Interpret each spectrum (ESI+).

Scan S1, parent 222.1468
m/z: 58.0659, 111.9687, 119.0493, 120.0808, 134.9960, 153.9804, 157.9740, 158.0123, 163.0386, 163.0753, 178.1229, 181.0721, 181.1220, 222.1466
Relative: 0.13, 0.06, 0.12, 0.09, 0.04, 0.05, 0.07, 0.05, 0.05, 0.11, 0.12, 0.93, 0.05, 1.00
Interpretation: Low-mass fragments fit 58.0659 C3H8N+. No confident formula. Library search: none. tR 3.2 min.

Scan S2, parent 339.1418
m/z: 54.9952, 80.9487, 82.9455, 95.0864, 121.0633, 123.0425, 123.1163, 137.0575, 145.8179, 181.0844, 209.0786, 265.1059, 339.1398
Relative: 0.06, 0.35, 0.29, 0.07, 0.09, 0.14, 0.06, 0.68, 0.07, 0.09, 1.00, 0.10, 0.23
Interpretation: Ion C15H24NaO7+, likely [M+Na]+ of C15H24O7; structure open. tR 3.2 min.
Annotated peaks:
m/z 95.0864 C7H11+
m/z 121.0633 C6H10NaO+
m/z 123.0425 C5H8NaO2+
m/z 123.1163 C9H15+
m/z 137.0575 C6H10NaO2+
m/z 181.0844 C8H14NaO3+
m/z 209.0786 C9H14NaO4+
m/z 265.1059 C12H18NaO5+ (C3H6O2 lost)
m/z 339.1398 precursor

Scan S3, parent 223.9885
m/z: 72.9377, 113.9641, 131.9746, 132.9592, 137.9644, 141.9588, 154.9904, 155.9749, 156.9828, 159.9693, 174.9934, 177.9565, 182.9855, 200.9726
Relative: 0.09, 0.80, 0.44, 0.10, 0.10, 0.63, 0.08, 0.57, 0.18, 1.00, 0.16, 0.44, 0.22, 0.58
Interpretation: Likely inorganic or metal-containing ion. tR 3.2 min.

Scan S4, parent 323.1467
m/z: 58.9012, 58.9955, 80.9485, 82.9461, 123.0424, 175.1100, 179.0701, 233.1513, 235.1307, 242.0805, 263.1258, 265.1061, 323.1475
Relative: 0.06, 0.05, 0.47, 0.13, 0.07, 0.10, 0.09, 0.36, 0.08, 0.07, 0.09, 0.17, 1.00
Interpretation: Best ion formula, uncertain: C15H24NaO6+. tR 3.2 min.
Annotated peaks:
m/z 123.0424 C5H8NaO2+
m/z 175.1100 C10H16NaO+
m/z 179.0701 C10H11O3+
m/z 233.1513 C13H22NaO2+ (C2H2O4 lost)
m/z 235.1307 C12H20NaO3+ (C3H4O3 lost)
m/z 263.1258 C13H20NaO4+ (C2H4O2 lost)
m/z 265.1061 C12H18NaO5+ (C3H6O lost)
m/z 323.1475 precursor

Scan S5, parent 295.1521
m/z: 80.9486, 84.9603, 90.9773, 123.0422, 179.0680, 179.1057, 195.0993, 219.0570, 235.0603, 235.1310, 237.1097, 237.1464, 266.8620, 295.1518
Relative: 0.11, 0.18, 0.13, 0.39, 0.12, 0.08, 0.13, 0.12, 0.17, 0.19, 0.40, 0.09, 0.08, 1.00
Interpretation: Best ion formula, uncertain: C14H24NaO5+. tR 3.2 min.
Annotated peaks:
m/z 123.0422 C5H8NaO2+
m/z 179.0680 C8H12NaO3+
m/z 195.0993 C9H16NaO3+
m/z 235.1310 C12H20NaO3+ (C2H4O2 lost)
m/z 237.1097 C11H18NaO4+ (C3H6O lost)
m/z 237.1464 C12H22NaO3+ (C2H2O2 lost)
m/z 295.1518 precursor

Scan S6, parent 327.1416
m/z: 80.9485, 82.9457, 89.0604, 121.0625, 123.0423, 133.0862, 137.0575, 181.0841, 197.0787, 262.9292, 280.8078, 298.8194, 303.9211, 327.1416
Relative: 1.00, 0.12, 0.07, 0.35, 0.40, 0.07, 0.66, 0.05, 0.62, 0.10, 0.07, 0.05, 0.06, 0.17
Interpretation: Best ion formula, uncertain: C14H24NaO7+. This spectrum alone may not be enough to confirm it. tR 3.3 min.
Annotated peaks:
m/z 89.0604 C4H9O2+
m/z 121.0625 C6H10NaO+
m/z 123.0423 C5H8NaO2+
m/z 133.0862 C6H13O3+
m/z 137.0575 C6H10NaO2+
m/z 181.0841 C8H14NaO3+
m/z 197.0787 C8H14NaO4+
m/z 327.1416 precursor

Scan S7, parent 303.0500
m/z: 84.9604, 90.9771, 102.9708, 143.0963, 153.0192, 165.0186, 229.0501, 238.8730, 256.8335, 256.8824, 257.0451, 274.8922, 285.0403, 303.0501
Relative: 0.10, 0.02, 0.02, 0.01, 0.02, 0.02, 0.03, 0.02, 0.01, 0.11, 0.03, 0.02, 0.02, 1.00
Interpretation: Likely inorganic or metal-containing ion. tR 3.4 min.

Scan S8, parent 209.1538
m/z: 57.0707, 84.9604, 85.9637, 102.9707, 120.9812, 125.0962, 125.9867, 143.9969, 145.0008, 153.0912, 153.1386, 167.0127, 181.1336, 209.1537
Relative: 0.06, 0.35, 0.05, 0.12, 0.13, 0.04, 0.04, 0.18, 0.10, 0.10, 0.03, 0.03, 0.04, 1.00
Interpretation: Best ion formula, uncertain: C13H21O2+. Another ion of the same compound would help confirm this. tR 3.4 min.

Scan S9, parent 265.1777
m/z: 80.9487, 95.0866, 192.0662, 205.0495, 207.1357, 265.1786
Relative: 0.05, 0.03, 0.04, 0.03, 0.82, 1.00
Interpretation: No confident formula. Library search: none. tR 3.5 min.

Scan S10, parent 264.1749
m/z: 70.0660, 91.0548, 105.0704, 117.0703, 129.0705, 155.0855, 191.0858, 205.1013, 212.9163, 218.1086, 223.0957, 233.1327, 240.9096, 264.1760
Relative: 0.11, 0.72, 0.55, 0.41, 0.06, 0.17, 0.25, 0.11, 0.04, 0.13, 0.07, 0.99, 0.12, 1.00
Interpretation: [M+H]+ of C19H21N, probably Nortriptyline, CNCCC=C1c2ccccc2CCc2ccccc21. Class: Dibenzocycloheptenes. tR 3.6 min.
Ranked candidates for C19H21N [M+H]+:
75% Nortriptyline, CNCCC=C1c2ccccc2CCc2ccccc21
25% not listed
Annotated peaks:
m/z 70.0660 C4H8N+
m/z 91.0548 C7H7+ benzyl/tropylium
m/z 105.0704 C8H9+
m/z 117.0703 C9H9+
m/z 129.0705 C10H9+
m/z 155.0855 C12H11+
m/z 191.0858 C15H11+ (C4H11N lost)
m/z 205.1013 C16H13+ (piece *C=C1c2ccccc2CCc2ccccc21)
m/z 218.1086 C17H14+•
m/z 233.1327 C18H17+ (CH5N lost)
m/z 264.1760 precursor

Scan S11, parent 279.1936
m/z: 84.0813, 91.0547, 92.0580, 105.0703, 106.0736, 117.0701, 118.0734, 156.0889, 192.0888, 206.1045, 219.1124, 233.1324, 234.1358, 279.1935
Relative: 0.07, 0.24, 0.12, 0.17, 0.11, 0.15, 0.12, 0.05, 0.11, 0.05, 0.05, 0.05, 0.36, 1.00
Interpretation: Best ion formula, uncertain: C20H24N+. The selected precursor is its M+1 isotope peak. tR 3.6 min.

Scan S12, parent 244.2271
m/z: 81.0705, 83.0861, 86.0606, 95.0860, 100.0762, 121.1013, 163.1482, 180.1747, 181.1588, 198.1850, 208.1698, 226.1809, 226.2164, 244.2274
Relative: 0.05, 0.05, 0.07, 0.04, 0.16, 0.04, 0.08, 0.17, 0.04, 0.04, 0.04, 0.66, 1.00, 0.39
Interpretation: Ion C14H30NO2+, likely [M+H]+ of C14H29NO2; structure open. tR 3.7 min.
Annotated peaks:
m/z 81.0705 C6H9+
m/z 83.0861 C6H11+
m/z 86.0606 C4H8NO+
m/z 95.0860 C7H11+
m/z 100.0762 C5H10NO+
m/z 121.1013 C9H13+
m/z 163.1482 C12H19+ (C2H11NO2 lost)
m/z 180.1747 C12H22N+ (C2H8O2 lost)
m/z 181.1588 C12H21O+ (C2H9NO lost)
m/z 198.1850 C12H24NO+ (C2H6O lost)
m/z 226.2164 C14H28NO+ (H2O lost)
m/z 244.2274 precursor

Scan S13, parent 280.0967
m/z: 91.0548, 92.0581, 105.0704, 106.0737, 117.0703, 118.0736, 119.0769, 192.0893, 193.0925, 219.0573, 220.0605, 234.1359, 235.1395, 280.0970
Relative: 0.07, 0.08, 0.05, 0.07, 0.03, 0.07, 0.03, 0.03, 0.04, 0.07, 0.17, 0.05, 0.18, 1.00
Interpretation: Low-mass fragments fit 117.0703 C9H9+, 105.0704 C8H9+, 91.0548 C7H7+. No confident formula. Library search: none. tR 3.7 min.

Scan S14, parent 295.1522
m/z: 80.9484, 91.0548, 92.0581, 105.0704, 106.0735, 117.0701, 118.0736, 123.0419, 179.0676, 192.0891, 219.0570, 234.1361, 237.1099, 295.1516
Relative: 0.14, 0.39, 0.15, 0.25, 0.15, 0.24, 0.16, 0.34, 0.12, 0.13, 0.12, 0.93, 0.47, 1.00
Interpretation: Low-mass fragments fit 117.0701 C9H9+, 105.0704 C8H9+, 91.0548 C7H7+. No confident formula. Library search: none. tR 3.8 min.

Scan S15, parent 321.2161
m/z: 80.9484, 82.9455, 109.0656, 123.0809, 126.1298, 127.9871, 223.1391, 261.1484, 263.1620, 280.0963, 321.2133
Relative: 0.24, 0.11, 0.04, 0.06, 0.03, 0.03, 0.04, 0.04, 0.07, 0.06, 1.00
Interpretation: Low-mass fragments fit 123.0809 C8H11O+, 109.0656 C7H9O+. No confident formula. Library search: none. tR 3.9 min.

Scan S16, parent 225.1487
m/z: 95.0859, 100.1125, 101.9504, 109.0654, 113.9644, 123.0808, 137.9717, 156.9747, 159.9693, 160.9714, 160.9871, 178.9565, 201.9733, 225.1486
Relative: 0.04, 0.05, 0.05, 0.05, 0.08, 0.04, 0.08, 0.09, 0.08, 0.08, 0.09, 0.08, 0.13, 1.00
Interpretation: Best ion formula, uncertain: C13H21O3+. tR 4.0 min.

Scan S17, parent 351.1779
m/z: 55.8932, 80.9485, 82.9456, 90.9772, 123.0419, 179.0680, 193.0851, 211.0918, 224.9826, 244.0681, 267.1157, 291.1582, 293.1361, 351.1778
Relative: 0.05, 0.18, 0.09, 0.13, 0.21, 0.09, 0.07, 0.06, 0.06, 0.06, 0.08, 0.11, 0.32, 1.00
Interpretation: Best ion formula, uncertain: C17H28NaO6+. This spectrum alone may not be enough to confirm it. tR 4.0 min.

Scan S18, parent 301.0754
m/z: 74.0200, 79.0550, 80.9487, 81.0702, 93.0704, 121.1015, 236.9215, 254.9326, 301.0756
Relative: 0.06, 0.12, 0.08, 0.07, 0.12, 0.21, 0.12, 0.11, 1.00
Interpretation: Best ion formula, uncertain: C18H15NaOP+. Another ion of the same compound would help confirm this. tR 4.1 min.

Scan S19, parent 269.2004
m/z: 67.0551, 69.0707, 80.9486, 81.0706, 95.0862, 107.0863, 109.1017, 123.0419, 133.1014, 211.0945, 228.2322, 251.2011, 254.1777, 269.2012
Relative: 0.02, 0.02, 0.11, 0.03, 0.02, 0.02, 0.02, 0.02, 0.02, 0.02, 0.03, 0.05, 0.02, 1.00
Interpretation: Low-mass fragments fit 133.1014 C10H13+, 109.1017 C8H13+, 107.0863 C8H11+, 95.0862 C7H11+, 81.0706 C6H9+, 69.0707 C5H9+. No confident formula. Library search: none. tR 4.1 min.

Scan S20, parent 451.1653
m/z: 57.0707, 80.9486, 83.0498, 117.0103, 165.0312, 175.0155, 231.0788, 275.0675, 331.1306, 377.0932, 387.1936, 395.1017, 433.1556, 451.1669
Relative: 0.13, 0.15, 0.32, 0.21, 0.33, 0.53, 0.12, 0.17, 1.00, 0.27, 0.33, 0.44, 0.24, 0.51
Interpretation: Best ion formula, uncertain: C19H33O8P2+. tR 4.2 min.
Annotated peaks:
m/z 57.0707 C4H9+
m/z 83.0498 C5H7O+
m/z 165.0312 C5H10O4P+
m/z 175.0155 C6H8O4P+
m/z 231.0788 C10H16O4P+
m/z 377.0932 C15H23O7P2+ (C4H10O lost)
m/z 395.1017 C15H25O8P2+ (C4H8 lost)
m/z 433.1556 C19H31O7P2+ (H2O lost)
m/z 451.1669 precursor

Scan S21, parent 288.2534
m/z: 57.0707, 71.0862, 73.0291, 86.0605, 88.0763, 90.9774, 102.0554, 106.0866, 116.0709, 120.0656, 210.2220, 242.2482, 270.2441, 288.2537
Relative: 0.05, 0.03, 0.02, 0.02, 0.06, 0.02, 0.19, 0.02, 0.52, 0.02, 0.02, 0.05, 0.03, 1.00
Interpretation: [M+H]+ of C16H33NO3; probably 2-(dodecylamino)-3-hydroxybutanoic acid, CCCCCCCCCCCCNC(C(=O)O)C(C)O or a near isomer. tR 4.3 min.
Ranked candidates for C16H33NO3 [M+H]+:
34% 2-(dodecylamino)-3-hydroxybutanoic acid, CCCCCCCCCCCCNC(C(=O)O)C(C)O
6% 3-[2-hydroxydodecyl(methyl)amino]propanoic acid, CCCCCCCCCCC(O)CN(C)CCC(=O)O
60% not listed
Annotated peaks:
m/z 57.0707 C4H9+
m/z 71.0862 C5H11+
m/z 86.0605 C4H8NO+
m/z 88.0763 C4H10NO+
m/z 102.0554 C4H8NO2+
m/z 106.0866 C4H12NO2+
m/z 116.0709 C5H10NO2+
m/z 210.2220 C14H28N+ (C2H6O3 lost)
m/z 242.2482 C15H32NO+ (CH2O2 lost)
m/z 270.2441 C16H32NO2+ (H2O lost)
m/z 288.2537 precursor

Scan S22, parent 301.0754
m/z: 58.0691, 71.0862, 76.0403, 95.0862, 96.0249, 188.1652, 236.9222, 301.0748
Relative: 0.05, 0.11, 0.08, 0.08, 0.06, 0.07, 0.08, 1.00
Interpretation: Best ion formula, uncertain: C18H15NaOP+. Another ion of the same compound would help confirm this. tR 4.5 min.

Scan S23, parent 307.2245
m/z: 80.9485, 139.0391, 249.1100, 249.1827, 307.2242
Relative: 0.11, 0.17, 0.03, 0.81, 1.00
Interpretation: Best ion formula, uncertain: C17H32NaO3+. tR 4.5 min.
Annotated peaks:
m/z 249.1827 C14H26NaO2+ (C3H6O lost)
m/z 307.2242 precursor

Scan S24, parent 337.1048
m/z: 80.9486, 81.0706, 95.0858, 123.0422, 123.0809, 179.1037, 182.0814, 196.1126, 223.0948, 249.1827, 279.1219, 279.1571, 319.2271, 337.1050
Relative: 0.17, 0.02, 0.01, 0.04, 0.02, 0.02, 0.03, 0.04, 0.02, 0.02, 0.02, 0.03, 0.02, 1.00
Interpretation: Ion C18H18NaO5+, likely [M+Na]+ of C18H18O5; structure open. tR 4.8 min.

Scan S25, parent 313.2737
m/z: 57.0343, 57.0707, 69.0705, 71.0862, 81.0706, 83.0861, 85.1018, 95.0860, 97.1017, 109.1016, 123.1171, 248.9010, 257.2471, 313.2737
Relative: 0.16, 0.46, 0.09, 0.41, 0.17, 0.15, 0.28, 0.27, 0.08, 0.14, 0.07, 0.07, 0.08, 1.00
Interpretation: Probably MG 16:0, C19H38O4, as [M+H-H2O]+. tR 4.9 min.
Annotated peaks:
m/z 57.0343 C3H5O+
m/z 57.0707 C4H9+
m/z 69.0705 C5H9+
m/z 71.0862 C5H11+
m/z 81.0706 C6H9+
m/z 83.0861 C6H11+
m/z 85.1018 C6H13+
m/z 95.0860 C7H11+
m/z 97.1017 C7H13+
m/z 109.1016 C8H13+
m/z 123.1171 C9H15+
m/z 257.2471 C16H33O2+ (C3H4O lost)
m/z 313.2737 precursor

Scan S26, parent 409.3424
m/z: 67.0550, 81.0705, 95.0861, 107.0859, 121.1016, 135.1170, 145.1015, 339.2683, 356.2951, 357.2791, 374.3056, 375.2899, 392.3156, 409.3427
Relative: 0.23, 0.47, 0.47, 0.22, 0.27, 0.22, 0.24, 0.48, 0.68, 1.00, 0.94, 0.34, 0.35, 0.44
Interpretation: Best ion formula, uncertain: C24H45N2O3+. tR 5.0 min.
Annotated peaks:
m/z 67.0550 C5H7+
m/z 81.0705 C6H9+
m/z 95.0861 C7H11+
m/z 107.0859 C8H11+
m/z 121.1016 C9H13+
m/z 135.1170 C10H15+
m/z 145.1015 C11H13+
m/z 356.2951 C24H38NO+ (2 H2O + NH3 lost)
m/z 374.3056 C24H40NO2+ (H2O + NH3 lost)
m/z 392.3156 C24H42NO3+ (NH3 lost)
m/z 409.3427 precursor

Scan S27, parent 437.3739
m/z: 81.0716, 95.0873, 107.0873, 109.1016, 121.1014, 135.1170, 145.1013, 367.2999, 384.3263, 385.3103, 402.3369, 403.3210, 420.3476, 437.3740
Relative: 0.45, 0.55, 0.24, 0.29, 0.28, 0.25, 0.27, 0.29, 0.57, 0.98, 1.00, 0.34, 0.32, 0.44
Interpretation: Best ion formula, uncertain: C26H49N2O3+. This scan alone may not settle the call. tR 5.2 min.
Annotated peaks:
m/z 109.1016 C8H13+
m/z 121.1014 C9H13+
m/z 135.1170 C10H15+
m/z 145.1013 C11H13+
m/z 384.3263 C26H42NO+ (2 H2O + NH3 lost)
m/z 402.3369 C26H44NO2+ (H2O + NH3 lost)
m/z 420.3476 C26H46NO3+ (NH3 lost)
m/z 437.3740 precursor

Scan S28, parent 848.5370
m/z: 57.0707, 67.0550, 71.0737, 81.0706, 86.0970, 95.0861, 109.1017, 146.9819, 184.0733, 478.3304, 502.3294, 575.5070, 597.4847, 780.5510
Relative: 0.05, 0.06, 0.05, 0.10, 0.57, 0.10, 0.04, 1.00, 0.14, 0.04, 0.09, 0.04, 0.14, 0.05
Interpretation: Low-mass fragments fit 95.0861 C7H11+, 86.0970 C5H12N+, 81.0706 C6H9+, 67.0550 C5H7+. No confident formula. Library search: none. tR 5.4 min.

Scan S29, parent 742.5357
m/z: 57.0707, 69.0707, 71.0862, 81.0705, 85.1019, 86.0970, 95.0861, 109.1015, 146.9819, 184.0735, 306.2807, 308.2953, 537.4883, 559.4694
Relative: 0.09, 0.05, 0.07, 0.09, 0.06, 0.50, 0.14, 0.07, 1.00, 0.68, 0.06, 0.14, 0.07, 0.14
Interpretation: Low-mass fragments fit 109.1015 C8H13+, 95.0861 C7H11+, 86.0970 C5H12N+, 85.1019 C6H13+, 81.0705 C6H9+, 71.0862 C5H11+, 69.0707 C5H9+, 57.0707 C4H9+. Formula candidates: C39H78NNaO8P+ (score 0.37, explains 97%). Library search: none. tR 5.4 min.

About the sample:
Acquired on: Q Exactive
Run type: standard
Material: phenylalanine-conjugated bile acid standard
Dataset: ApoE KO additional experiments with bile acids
